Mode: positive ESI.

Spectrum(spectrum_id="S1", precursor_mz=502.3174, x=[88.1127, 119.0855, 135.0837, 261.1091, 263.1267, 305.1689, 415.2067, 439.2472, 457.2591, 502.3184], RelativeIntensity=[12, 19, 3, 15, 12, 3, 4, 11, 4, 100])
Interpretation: Candidate ion formulas, none certain: C22H49NO9P+, score 0.41. Neutral losses: C2H7N to 457.2591. Small ions: 119.0855 C9H11+, 88.1127 C5H14N+. Retention time: 60 s.

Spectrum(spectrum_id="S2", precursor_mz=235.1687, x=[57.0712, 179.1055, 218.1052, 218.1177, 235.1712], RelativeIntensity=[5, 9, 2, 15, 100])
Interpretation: Ion C15H23O2+, likely [M+H]+ of C15H22O2; structure open. Retention time: 77 s.

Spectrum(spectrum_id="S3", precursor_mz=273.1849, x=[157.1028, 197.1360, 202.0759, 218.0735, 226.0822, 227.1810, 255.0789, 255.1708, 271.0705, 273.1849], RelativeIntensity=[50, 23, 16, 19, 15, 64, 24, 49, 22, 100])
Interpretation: Tentative composition C18H25O2+. Retention time: 74 s.

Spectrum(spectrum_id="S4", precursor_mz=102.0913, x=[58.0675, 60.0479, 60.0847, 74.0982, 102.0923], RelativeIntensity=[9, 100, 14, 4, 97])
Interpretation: Tentative composition C5H12NO+. Retention time: 61 s.

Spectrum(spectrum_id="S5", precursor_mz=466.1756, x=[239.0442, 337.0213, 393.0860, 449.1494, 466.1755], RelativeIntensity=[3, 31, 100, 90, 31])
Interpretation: Neutral losses: NH3 to 449.1494. Retention time: 56 s.

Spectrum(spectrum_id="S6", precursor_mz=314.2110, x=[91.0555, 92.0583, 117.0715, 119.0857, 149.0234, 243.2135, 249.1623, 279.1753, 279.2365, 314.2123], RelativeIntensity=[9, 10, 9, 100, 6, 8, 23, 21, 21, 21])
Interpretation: Tentative composition C20H28NO2+. This ion alone may not settle the call. Estimated probability 0.76. Retention time: 77 s.
Fragment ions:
  m/z 314.2123 precursor
  m/z 279.1753 C20H23O+ loss of H2O + NH3
  m/z 249.1623 C19H21+ loss of CH7NO2
  m/z 119.0857 C9H11+

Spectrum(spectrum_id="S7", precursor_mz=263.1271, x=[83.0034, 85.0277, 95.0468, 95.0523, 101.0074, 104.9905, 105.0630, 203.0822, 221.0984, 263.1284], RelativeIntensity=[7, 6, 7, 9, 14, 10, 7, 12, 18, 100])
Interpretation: Tentative composition C15H19O4+. This spectrum alone may not be enough to confirm it. Retention time: 64 s.

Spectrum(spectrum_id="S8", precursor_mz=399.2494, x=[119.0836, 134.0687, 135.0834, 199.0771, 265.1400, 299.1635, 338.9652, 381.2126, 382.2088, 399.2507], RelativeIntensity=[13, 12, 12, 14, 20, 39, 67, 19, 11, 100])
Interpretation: The ion is C18H40O7P+. This scan alone may not settle the call. Retention time: 73 s.

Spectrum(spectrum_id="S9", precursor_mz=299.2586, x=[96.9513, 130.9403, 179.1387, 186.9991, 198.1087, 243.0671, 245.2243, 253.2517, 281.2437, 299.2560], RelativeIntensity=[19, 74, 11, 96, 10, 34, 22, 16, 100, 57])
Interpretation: The ion is C18H35O3+. This scan alone may not settle the call. Retention time: 62 s.

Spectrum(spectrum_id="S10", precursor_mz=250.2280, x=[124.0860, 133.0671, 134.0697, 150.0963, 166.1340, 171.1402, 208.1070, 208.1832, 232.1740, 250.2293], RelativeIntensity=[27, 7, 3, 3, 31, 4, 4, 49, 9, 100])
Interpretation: Tentative composition C15H28N3+. This scan alone may not settle the call. Retention time: 79 s.

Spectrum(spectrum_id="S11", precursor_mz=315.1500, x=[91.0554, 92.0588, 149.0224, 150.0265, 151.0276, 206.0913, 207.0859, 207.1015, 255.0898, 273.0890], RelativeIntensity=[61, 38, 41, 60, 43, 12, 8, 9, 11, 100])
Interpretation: Tentative composition C19H21O4+. The selected precursor is its M+2 isotope peak. Retention time: 62 s.

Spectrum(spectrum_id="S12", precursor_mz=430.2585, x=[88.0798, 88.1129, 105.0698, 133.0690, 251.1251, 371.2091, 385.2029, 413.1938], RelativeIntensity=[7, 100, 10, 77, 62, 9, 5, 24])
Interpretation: Small ions: 105.0698 C8H9+, 88.1129 C5H14N+. Retention time: 57 s.

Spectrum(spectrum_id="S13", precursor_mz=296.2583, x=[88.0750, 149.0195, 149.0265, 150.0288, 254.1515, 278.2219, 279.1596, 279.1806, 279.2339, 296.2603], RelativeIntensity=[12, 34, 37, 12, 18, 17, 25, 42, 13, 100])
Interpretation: Tentative composition C18H34NO2+. Retention time: 87 s.

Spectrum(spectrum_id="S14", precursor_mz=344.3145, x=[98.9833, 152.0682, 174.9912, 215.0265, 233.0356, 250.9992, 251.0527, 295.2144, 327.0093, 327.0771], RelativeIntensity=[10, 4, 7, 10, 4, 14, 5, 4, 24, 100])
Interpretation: Tentative composition C20H42NO3+. Much of the strong signal is not assigned to this ion. Retention time: 65 s.

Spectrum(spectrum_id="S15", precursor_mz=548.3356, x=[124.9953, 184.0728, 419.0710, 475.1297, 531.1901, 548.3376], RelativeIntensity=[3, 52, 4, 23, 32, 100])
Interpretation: Tentative composition C27H51NO8P+. This scan alone may not settle the call. Retention time: 78 s.

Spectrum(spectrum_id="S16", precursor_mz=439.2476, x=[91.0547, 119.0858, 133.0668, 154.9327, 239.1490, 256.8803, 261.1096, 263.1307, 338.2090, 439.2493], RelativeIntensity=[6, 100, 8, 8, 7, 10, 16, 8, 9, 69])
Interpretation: Small ions: 119.0858 C9H11+, 91.0547 C7H7+. Retention time: 60 s.

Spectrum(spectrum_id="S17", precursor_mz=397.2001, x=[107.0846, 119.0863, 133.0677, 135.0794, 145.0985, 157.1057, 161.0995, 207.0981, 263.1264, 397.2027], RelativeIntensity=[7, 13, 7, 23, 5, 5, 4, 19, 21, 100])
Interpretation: The ion is C24H29O5+. This scan alone may not settle the call. Estimated probability 0.94. Retention time: 72 s.
Fragment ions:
  m/z 397.2027 precursor
  m/z 263.1264 C15H19O4+
  m/z 135.0794 C9H11O+
  m/z 119.0863 C9H11+
  m/z 107.0846 C8H11+

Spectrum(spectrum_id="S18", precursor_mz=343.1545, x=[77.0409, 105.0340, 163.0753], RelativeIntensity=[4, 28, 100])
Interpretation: Tentatively Di(propylene glycol) dibenzoate, CC(COCC(C)OC(=O)c1ccccc1)OC(=O)c1ccccc1 (C20H22O5, [M+H]+). Class: Benzene and substituted derivatives. Estimated probability 0.69. Retention time: 56 s.
Structure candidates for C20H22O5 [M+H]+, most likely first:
  Di(propylene glycol) dibenzoate, CC(COCC(C)OC(=O)c1ccccc1)OC(=O)c1ccccc1, p=0.69
  2-(2-benzoyloxypropoxy)propyl benzoate, CC(COC(=O)c1ccccc1)OCC(C)OC(=O)c1ccccc1, p=0.09
  3-(3-benzoyloxypropoxy)propyl benzoate, O=C(OCCCOCCCOC(=O)c1ccccc1)c1ccccc1, p=0.08
  2-(1-benzoyloxypropan-2-yloxy)propyl benzoate, CC(COC(=O)c1ccccc1)OC(C)COC(=O)c1ccccc1, p=0.08
  none of these, p=0.06
Fragment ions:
  m/z 163.0753 C10H11O2+
  m/z 105.0340 C7H5O+

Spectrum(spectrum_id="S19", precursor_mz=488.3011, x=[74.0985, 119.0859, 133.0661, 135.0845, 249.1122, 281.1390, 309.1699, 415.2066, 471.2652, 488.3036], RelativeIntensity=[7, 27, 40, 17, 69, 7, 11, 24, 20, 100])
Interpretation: Tentative composition C28H42NO6+. This scan alone may not settle the call. Estimated probability 0.86. Retention time: 78 s.
Fragment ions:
  m/z 488.3036 precursor
  m/z 309.1699 C17H25O5+
  m/z 281.1390 C15H21O5+
  m/z 249.1122 C14H17O4+
  m/z 119.0859 C9H11+

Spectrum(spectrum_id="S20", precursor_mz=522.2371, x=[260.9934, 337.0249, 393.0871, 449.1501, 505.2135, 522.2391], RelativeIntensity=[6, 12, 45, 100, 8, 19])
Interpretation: Candidate ion formulas, none certain: C23H40NO10S+, score 0.49. Retention time: 50 s.

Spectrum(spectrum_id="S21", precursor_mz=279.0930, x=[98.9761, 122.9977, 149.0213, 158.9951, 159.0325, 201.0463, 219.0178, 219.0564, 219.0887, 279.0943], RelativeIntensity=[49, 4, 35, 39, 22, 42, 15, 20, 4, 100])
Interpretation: The ion is C18H16OP+. Much of the strong signal is not assigned to this ion. Retention time: 79 s.

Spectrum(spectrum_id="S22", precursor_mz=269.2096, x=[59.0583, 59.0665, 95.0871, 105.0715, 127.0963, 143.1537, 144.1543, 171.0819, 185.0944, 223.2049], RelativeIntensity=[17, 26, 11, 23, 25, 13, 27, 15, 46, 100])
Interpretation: Neutral losses: CH2O2 to 223.2049. Retention time: 87 s.

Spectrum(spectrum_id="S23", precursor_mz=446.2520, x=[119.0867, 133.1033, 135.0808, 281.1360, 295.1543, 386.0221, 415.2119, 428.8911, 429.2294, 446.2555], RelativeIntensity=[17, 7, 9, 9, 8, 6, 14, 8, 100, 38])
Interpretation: Neutral losses: CH5N to 415.2119. Small ions: 119.0867 C9H11+. Retention time: 50 s.

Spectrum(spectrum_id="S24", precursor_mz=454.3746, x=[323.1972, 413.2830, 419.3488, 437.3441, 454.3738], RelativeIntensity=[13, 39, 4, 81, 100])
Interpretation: The ion is C23H52NO7+. This scan alone may not settle the call. Retention time: 83 s.

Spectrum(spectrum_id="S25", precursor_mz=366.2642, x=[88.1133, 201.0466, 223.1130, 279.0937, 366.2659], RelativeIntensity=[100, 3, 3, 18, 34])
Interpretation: Candidate ion formulas, none certain: C21H36NO4+, score 0.66. Small ions: 88.1133 C5H14N+. Retention time: 70 s.

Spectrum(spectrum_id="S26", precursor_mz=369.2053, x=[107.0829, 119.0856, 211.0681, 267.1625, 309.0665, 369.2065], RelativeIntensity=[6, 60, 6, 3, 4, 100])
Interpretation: Tentative composition C23H29O4+. Estimated probability 0.59. Retention time: 85 s.
Fragment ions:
  m/z 369.2065 precursor
  m/z 119.0856 C9H11+

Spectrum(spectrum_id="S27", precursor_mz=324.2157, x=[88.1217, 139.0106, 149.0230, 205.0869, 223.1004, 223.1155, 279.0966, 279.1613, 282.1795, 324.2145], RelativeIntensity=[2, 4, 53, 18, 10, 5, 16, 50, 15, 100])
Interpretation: The ion is C18H30NO4+. This scan alone may not settle the call. Retention time: 67 s.

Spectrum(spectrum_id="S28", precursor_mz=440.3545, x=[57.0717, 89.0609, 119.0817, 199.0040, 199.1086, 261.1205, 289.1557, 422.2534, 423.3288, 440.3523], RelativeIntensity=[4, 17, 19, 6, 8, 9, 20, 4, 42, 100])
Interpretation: Neutral losses: NH3 to 423.3288. Small ions: 89.0609 C4H9O2+. Often a marker: 89.0609 (polyethylene glycol unit); isomers are possible. Retention time: 68 s.

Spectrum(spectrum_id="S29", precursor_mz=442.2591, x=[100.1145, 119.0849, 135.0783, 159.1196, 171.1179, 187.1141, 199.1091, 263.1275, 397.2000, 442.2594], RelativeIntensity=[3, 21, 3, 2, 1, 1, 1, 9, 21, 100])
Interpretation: Tentative composition C26H36NO5+. Estimated probability 0.56. Retention time: 55 s.
Fragment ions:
  m/z 442.2594 precursor
  m/z 397.2000 C24H29O5+ loss of C2H7N
  m/z 263.1275 C15H19O4+
  m/z 171.1179 C13H15+
  m/z 119.0849 C9H11+

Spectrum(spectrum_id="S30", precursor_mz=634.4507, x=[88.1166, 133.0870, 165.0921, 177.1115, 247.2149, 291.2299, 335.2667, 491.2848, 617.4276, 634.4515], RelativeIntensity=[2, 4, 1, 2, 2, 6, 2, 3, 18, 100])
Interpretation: Tentatively Nonoxynol-9, CCCCCCCCCc1ccc(OCCOCCOCCOCCOCCOCCOCCOCCOCCO)cc1 (C33H60O10, [M+NH4]+). Estimated probability 0.62. Retention time: 81 s.
Structure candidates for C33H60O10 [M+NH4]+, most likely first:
  Nonoxynol-9, CCCCCCCCCc1ccc(OCCOCCOCCOCCOCCOCCOCCOCCOCCO)cc1, p=0.62
  CCC(C)CCC(CC)c1ccc(OCCOCCOCCOCCOCCOCCOCCOCCOCCO)cc1, p=0.07
  CCC(C)CC(C)(CC)c1ccc(OCCOCCOCCOCCOCCOCCOCCOCCOCCO)cc1, p=0.06
  CCCCCCC(C)(C)c1ccc(OCCOCCOCCOCCOCCOCCOCCOCCOCCO)cc1, p=0.04
  none of these, p=0.21
Fragment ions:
  m/z 634.4515 precursor
  m/z 617.4276 C33H61O10+ loss of NH3
  m/z 491.2848 C24H43O10+
  m/z 291.2299 C19H31O2+
  m/z 177.1115 C8H17O4+
  m/z 165.0921 C10H13O2+
  m/z 133.0870 C6H13O3+

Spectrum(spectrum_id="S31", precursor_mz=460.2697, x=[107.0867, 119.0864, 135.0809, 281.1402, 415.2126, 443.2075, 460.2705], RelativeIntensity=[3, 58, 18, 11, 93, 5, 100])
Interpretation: Tentative composition C26H38NO6+. Estimated probability 0.59. Retention time: 42 s.
Fragment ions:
  m/z 460.2705 precursor
  m/z 415.2126 C24H31O6+ loss of C2H7N
  m/z 281.1402 C15H21O5+
  m/z 135.0809 C9H11O+
  m/z 119.0864 C9H11+

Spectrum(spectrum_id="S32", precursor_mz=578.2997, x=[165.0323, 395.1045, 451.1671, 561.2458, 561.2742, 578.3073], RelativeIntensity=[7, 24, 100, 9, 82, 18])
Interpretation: Candidate ion formulas, none certain: C36H40N3O4+, score 0.20. Neutral losses: NH3 to 561.2742. Retention time: 80 s.

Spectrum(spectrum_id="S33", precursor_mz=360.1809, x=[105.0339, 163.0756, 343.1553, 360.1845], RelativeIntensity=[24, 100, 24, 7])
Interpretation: Tentatively Di(propylene glycol) dibenzoate, CC(COCC(C)OC(=O)c1ccccc1)OC(=O)c1ccccc1 or a related isomer (C20H22O5, [M+NH4]+). Estimated probability 0.58. Retention time: 56 s.
Structure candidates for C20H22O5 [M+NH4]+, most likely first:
  Di(propylene glycol) dibenzoate, CC(COCC(C)OC(=O)c1ccccc1)OC(=O)c1ccccc1, p=0.40
  3-(3-benzoyloxypropoxy)propyl benzoate, O=C(OCCCOCCCOC(=O)c1ccccc1)c1ccccc1, p=0.08
  2-(2-benzoyloxypropoxy)propyl benzoate, CC(COC(=O)c1ccccc1)OCC(C)OC(=O)c1ccccc1, p=0.04
  2-(1-benzoyloxypropan-2-yloxy)propyl benzoate, CC(COC(=O)c1ccccc1)OC(C)COC(=O)c1ccccc1, p=0.03
  none of these, p=0.45
Fragment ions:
  m/z 360.1845 precursor
  m/z 343.1553 C20H23O5+ loss of NH3
  m/z 163.0756 C10H11O2+
  m/z 105.0339 C7H5O+

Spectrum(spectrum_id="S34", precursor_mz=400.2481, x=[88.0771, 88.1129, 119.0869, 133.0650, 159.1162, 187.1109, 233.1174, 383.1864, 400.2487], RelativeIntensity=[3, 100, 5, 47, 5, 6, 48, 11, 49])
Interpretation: Candidate ion formulas, none certain: C24H34NO4+, score 0.83. If C24H34NO4+: main product ions: 233.1174 C14H17O3+, 187.1109 C13H15O+, 159.1162 C12H15+, 133.0650 C9H9O+, 88.1129 C5H14N+. Retention time: 63 s.

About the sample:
Source: Homo sapiens
Method: positive ion mode
Material: white adipose tissue
Treatment: vehicle control (untreated)
Title: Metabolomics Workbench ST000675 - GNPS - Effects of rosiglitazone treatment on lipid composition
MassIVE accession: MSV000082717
